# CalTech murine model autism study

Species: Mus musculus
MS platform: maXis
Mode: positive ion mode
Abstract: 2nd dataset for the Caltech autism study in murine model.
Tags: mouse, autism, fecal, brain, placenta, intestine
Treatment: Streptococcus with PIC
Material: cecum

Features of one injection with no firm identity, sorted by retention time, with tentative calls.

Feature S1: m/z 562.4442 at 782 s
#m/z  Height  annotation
562.444  100  precursor
310.309  87  C20H40NO+
282.280  82  C18H36NO+
299.307  27
559.520  18
283.286  15
311.313  15
327.338  15
309.330  13
559.378  11
281.296  10
541.530  6
560.377  6
560.517  5
328.338  5
300.313  5
286.299  4
267.289  4
202.122  3
559.265  3
523.524  3
175.987  3
334.232  2
559.847  2
264.265  2
304.233  2
524.517  2
203.184  2
547.531  2
174.092  2
310.215  2
282.211  2
310.373  2
551.549  2
Which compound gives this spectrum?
Likely formula C32H61NO5 ([M+Na]+, ion C32H61NNaO5+). Another ion of the same compound would help confirm this.

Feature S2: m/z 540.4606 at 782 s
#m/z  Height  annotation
312.253  100  C18H34NO3+
330.262  60  C18H36NO4+
237.220  34  C16H29O+
540.463  24  precursor
282.276  17
537.533  14
313.254  13
331.270  9
76.040  8  C2H6NO2+
121.104  8
238.220  7
537.286  7
312.214  6
87.046  5
327.317  5
472.348  4
471.323  4
538.549  4
283.280  4
411.881  4
538.323  4
219.212  4
83.086  4
211.206  4
262.235  3
294.213  3
272.820  3
281.293  3
202.944  3
312.112  3
471.368  3
537.453  3
200.988  3
313.115  3
139.101  3
283.237  3
Annotation?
Likely formula C32H61NO5 ([M+H]+, ion C32H62NO5+). Class: Carboxylic acids and derivatives.
Structure candidates for C32H61NO5 [M+H]+, most likely first: 5-oxo-2-(tetradecanoylamino)-5-tridecoxypentanoic acid, CCCCCCCCCCCCCOC(=O)CCC(NC(=O)CCCCCCCCCCCCC)C(=O)O: 15%; CCCCCCCCCCCCCC(=O)NC(CCC(=O)OCCCCCCCCCCC(C)C)C(=O)O: 8%; 5-oxo-4-(tetradecanoylamino)-5-tridecoxypentanoic acid, CCCCCCCCCCCCCOC(=O)C(CCC(=O)O)NC(=O)CCCCCCCCCCCCC: 4%; other: 73%

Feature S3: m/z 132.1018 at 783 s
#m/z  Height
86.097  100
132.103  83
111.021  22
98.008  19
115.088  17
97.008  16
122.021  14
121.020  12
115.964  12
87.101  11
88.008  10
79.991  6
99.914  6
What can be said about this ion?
Ion formula probably C6H14NO2+. A better scan would help confirm this.

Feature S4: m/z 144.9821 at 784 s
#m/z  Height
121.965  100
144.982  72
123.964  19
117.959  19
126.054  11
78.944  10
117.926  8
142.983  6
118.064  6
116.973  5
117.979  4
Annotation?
Likely inorganic or metal-containing ion.

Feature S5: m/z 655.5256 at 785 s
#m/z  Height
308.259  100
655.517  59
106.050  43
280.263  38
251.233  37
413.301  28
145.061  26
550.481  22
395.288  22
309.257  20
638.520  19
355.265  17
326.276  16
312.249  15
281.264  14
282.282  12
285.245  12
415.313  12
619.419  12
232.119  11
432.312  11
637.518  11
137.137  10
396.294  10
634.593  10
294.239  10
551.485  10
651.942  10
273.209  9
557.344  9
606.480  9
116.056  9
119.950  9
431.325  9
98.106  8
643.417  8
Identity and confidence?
Neutral losses: H2O to 637.518. Low-mass fragments fit 106.050 C3H8NO3+.

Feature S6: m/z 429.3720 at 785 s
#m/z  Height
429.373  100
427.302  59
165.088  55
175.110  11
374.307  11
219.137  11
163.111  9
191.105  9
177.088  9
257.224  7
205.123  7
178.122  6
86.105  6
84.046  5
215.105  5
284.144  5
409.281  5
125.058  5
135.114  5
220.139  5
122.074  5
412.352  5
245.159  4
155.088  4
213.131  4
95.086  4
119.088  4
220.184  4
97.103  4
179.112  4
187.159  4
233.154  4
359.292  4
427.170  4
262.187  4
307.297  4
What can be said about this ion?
Ion formula probably C29H49O2+.

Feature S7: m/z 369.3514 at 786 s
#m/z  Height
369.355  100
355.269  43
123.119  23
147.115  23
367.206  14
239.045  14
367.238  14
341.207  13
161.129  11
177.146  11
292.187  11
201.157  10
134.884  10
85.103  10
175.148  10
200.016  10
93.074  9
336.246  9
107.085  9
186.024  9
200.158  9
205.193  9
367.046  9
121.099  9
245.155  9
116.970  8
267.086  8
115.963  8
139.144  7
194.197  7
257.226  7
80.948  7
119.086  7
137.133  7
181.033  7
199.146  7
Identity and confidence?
The ion is C27H45+. A better scan would help confirm this. Some main peaks are unassigned, so the spectrum may be mixed.

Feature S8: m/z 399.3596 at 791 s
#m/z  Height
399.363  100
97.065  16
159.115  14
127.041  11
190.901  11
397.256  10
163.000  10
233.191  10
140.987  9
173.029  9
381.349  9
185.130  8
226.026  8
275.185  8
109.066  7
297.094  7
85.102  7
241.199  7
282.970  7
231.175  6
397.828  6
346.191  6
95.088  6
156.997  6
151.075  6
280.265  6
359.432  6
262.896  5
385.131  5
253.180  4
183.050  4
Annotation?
The ion is C28H47O+. A better scan would help confirm this.
